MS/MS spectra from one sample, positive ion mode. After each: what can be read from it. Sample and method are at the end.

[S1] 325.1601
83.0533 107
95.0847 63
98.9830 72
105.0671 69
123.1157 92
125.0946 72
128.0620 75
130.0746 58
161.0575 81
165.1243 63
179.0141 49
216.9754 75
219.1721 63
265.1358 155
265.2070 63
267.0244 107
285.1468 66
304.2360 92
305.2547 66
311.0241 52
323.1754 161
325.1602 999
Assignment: Tentative composition C15H26NaO6+. This scan alone may not settle the call. Retention 294 s.

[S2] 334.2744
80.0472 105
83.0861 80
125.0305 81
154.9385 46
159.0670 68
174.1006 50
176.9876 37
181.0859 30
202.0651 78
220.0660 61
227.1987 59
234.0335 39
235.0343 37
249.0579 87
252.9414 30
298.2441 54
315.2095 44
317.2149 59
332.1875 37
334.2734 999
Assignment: Tentative composition C21H36NO2+. This scan alone may not settle the call. Retention 294 s.

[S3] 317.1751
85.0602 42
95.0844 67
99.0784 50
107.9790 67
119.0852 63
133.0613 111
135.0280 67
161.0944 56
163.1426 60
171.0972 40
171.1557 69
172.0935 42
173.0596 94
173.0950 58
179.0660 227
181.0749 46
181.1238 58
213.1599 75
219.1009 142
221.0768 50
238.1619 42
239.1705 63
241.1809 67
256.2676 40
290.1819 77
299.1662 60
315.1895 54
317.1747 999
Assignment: Tentative composition C19H25O4+. Retention 297 s.

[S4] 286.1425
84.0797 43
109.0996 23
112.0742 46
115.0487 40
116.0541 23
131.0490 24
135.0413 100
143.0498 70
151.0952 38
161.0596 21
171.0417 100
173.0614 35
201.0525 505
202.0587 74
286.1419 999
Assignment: The ion is C17H20NO3+. This scan alone may not settle the call. Retention 298 s.

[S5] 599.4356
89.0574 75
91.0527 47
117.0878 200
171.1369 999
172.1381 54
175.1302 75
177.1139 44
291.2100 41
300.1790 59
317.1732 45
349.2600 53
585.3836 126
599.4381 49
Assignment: [M+H]+ of C30H62O11; a weak lead is PPG (10), CC(O)COC(C)COC(C)COC(C)COC(C)COC(C)COC(C)COC(C)COC(C)COC(C)CO or something close to it. This scan alone may not settle the call. (p = 0.69). Retention 298 s.
Ranked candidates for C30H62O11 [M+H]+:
- PPG (10), CC(O)COC(C)COC(C)COC(C)COC(C)COC(C)COC(C)COC(C)COC(C)COC(C)CO, p=0.42
- CC(O)COC(C)COC(C)COC(C)COC(C)COCC(C)OCC(C)OCC(C)OCC(C)OCC(C)O, p=0.16
- something else, p=0.42
Annotated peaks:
- 171.1369 = C10H19O2+
- 291.2100 = C22H27+
- 317.1732 = C19H25O4+
- 599.4381 = C30H63O11+ (precursor)

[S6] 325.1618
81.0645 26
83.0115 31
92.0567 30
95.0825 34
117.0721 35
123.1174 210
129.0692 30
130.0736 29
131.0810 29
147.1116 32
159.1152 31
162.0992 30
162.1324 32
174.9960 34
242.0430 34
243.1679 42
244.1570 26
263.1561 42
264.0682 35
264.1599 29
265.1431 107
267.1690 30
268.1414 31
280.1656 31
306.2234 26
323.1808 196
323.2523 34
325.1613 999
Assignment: Tentative composition C15H26NaO6+. Retention 299 s.

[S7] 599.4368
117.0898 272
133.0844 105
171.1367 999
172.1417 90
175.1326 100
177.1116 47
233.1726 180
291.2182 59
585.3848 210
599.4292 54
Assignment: Likely PPG (10), CC(O)COC(C)COC(C)COC(C)COC(C)COC(C)COC(C)COC(C)COC(C)COC(C)CO or a close isomer (C30H62O11, [M+H]+). This scan alone may not settle the call. (p = 0.70). Retention 299 s.
Ranked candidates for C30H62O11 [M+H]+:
- PPG (10), CC(O)COC(C)COC(C)COC(C)COC(C)COC(C)COC(C)COC(C)COC(C)COC(C)CO, p=0.42
- CC(O)COC(C)COC(C)COC(C)COC(C)COCC(C)OCC(C)OCC(C)OCC(C)OCC(C)O, p=0.14
- something else, p=0.44
Annotated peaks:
- 117.0898 = C6H13O2+
- 171.1367 = C10H19O2+
- 175.1326 = C9H19O3+
- 599.4292 = C30H63O11+ (precursor)

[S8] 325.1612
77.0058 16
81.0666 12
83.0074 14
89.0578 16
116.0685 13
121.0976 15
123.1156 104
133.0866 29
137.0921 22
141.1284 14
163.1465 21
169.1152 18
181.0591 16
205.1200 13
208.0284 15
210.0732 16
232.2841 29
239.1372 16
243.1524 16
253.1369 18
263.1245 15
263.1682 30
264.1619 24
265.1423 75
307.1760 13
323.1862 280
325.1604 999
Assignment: Tentative composition C15H26NaO6+. This scan alone may not settle the call. Retention 300 s.

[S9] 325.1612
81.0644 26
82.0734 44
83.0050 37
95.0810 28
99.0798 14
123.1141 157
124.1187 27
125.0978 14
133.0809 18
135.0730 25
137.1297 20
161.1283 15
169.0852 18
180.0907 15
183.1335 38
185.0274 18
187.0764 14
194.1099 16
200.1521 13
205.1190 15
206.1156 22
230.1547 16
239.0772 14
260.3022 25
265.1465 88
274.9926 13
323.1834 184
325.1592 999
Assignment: Tentative composition C15H26NaO6+. This scan alone may not settle the call. Retention 301 s.

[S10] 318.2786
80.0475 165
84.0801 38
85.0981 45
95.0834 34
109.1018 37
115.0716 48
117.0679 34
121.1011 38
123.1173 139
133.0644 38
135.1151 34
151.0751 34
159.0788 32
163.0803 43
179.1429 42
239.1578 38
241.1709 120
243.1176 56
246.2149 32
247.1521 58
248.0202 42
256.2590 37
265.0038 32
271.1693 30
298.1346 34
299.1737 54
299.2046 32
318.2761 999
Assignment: Fragments with one fitting formula: 123.1173 C9H15+, 121.1011 C9H13+, 109.1018 C8H13+, 84.0801 C5H10N+. Retention 303 s.

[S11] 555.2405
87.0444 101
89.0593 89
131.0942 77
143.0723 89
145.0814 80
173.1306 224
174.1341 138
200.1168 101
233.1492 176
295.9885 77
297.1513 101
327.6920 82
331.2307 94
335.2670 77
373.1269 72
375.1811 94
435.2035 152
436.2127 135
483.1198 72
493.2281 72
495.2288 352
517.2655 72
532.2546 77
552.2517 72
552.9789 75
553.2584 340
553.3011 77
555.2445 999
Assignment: Fragments with one fitting formula: 174.1341 C6H16N5O+, 89.0593 C4H9O2+, 87.0444 C4H7O2+. Retention 304 s.

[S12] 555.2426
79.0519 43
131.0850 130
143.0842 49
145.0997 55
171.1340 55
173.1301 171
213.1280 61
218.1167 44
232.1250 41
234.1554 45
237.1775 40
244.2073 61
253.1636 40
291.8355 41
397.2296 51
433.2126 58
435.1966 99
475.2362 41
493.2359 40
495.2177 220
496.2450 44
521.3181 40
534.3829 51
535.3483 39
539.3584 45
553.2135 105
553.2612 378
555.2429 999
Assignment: Tentative composition C25H40NaO12+. This scan alone may not settle the call. Retention 305 s.

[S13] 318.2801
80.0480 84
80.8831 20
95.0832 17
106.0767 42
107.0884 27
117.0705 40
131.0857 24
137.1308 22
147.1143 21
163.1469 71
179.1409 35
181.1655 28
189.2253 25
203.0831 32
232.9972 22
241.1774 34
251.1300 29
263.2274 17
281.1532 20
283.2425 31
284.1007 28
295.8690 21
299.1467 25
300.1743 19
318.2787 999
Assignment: Tentative composition C21H36NO+. This scan alone may not settle the call. Retention 305 s.

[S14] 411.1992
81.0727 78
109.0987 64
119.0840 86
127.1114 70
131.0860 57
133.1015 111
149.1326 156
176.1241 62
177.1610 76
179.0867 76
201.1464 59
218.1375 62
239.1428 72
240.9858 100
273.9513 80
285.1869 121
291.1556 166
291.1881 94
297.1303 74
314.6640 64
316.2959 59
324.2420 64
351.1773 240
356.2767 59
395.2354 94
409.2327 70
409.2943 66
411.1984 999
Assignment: Tentative composition C19H32NaO8+. Retention 306 s.

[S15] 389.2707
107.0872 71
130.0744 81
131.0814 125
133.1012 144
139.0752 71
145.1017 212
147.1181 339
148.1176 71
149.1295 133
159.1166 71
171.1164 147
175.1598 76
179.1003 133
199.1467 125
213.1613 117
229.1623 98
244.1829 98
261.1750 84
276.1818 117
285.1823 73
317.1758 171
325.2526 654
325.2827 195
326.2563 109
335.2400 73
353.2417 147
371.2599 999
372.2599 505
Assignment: The ion is C24H37O4+. This scan alone may not settle the call. Retention 307 s.

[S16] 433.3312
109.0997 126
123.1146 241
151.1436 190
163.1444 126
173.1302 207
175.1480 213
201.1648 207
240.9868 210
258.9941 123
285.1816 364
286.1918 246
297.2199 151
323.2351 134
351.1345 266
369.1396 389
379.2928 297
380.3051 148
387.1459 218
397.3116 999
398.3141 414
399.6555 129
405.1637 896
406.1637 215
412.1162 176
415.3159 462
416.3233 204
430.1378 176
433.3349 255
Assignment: The ion is C27H45O4+. Some main peaks are unassigned, so the spectrum may be mixed. Retention 308 s.

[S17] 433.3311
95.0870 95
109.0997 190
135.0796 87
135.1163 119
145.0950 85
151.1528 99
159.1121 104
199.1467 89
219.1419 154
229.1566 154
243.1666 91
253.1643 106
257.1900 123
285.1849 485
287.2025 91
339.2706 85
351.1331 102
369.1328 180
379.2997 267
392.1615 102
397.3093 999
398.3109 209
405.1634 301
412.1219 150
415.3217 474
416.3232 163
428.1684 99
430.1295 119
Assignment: The ion is C27H45O4+. Some main peaks are unassigned, so the spectrum may be mixed. Retention 308 s.

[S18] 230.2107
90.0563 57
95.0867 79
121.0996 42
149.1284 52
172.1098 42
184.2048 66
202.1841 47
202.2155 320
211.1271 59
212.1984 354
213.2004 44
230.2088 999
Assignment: Neutral losses: CO to 202.2155, CH2O2 to 184.2048. Retention 309 s.

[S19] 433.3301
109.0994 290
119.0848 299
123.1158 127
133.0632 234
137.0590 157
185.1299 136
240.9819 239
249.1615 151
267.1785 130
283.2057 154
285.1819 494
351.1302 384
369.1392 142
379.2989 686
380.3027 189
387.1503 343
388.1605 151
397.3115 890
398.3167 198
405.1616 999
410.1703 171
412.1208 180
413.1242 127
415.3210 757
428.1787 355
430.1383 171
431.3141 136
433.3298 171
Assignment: The ion is C27H45O4+. Some main peaks are unassigned, so the spectrum may be mixed. Retention 309 s.

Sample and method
Organism: Homo sapiens
Mass spectrometer: maXis impact HD
Extract: 90% ethanol-water
Material: stool (fecal swab)
Method: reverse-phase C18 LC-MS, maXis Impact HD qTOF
Study: American Gut Phase 1 - Metabolomics
Keywords: human, stool, fecal, metabolome
